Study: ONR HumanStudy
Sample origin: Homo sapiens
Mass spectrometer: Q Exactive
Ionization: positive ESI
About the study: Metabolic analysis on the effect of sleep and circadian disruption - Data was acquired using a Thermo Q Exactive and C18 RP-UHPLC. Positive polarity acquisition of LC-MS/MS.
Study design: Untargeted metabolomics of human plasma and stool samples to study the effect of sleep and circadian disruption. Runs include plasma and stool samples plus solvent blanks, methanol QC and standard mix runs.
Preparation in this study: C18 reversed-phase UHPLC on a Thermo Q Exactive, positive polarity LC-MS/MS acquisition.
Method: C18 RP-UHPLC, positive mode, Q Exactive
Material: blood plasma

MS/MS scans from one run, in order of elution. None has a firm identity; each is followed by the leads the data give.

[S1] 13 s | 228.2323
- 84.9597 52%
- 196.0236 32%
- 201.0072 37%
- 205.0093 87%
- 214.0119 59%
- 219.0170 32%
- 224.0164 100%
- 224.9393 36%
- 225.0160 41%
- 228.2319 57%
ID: Tentative composition C14H30NO+. A better scan would help confirm this. Much of the strong signal is not assigned to this ion.

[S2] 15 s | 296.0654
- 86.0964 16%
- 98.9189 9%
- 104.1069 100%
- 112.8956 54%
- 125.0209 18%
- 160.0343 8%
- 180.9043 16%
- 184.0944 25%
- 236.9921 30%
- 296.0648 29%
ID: [M+K]+ of C8H20NO6P, probably Glycero-3-phosphocholine, C[N+](C)(C)CCOP(=O)([O-])OCC(O)CO. Likely class: Glycerophospholipids. A better scan would help confirm this.
Ranked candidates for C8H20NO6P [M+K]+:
- Glycero-3-phosphocholine, C[N+](C)(C)CCOP(=O)([O-])OCC(O)CO (89%)
- none of these (11%)
Peaks:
- 86.0964 C5H12N+
- 104.1069 C5H14NO+ choline
- 236.9921 C5H11KO6P+ (*CCOP(=O)([O-])OCC(O)CO)
- 296.0648 C8H20KNO6P+ (precursor)

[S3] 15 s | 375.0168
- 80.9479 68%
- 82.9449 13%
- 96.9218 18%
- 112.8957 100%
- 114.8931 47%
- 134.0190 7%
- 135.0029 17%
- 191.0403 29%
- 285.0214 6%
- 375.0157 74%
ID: Reads as inorganic or metal-containing ion.
